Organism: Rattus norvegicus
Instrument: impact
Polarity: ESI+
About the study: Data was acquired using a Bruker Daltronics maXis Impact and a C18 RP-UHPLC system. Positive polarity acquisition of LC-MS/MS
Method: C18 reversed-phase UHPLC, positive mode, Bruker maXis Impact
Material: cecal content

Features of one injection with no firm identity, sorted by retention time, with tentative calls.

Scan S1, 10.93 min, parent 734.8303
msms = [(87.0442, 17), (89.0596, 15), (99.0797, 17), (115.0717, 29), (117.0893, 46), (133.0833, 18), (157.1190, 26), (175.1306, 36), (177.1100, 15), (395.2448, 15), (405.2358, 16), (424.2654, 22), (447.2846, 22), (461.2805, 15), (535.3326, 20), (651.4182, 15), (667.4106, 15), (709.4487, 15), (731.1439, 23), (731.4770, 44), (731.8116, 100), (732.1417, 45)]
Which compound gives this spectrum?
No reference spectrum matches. No confident formula. Small ions: 89.0596 C4H9O2+, 87.0442 C4H7O2+.

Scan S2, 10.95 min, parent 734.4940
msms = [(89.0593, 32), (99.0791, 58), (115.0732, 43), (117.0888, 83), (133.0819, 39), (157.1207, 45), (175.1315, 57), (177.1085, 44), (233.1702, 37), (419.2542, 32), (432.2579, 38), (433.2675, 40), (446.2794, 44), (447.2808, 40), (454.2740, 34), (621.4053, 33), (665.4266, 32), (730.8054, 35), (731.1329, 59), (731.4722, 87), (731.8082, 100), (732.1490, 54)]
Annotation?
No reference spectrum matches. No confident formula. Small ions: 89.0593 C4H9O2+.

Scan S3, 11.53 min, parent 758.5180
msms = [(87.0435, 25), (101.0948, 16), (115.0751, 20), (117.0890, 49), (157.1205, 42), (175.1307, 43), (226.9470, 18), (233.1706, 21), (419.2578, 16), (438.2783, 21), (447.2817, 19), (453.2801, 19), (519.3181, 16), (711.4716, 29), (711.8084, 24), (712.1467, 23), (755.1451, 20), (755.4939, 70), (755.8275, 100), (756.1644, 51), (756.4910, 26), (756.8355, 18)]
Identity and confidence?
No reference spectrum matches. No confident formula. Small ions: 87.0435 C4H7O2+.

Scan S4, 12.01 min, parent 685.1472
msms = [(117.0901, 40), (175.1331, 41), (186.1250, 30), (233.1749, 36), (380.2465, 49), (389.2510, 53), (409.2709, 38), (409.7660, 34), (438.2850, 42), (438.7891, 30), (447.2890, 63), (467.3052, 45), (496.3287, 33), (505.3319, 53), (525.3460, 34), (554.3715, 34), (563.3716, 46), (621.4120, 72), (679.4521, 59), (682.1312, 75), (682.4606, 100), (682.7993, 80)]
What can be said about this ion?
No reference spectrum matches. No confident formula.
